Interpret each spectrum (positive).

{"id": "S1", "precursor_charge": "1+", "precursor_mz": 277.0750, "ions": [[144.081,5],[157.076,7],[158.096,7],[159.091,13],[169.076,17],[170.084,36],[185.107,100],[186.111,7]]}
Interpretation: Reads as calcium adduct ion (CaC14H13N4+). RT 30.5 min.

{"id": "S2", "precursor_charge": "1+", "precursor_mz": 481.1242, "ions": [[171.104,7],[188.053,11,"C11H10NS+"],[202.068,53,"C12H12NS+"],[203.076,100,"C9H15O3S+"],[204.079,5],[219.071,18,"C9H15O4S+"]]}
Interpretation: Best ion formula, uncertain: C25H25N2O4S2+. RT 30.5 min.

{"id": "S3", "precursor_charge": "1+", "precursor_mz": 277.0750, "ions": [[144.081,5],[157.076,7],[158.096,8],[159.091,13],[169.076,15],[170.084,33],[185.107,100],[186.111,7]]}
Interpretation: Reads as calcium adduct ion (CaC14H13N4+). RT 30.5 min.

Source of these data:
Source given for the study: environmental samples
Method: carbonyl derivatization
Title: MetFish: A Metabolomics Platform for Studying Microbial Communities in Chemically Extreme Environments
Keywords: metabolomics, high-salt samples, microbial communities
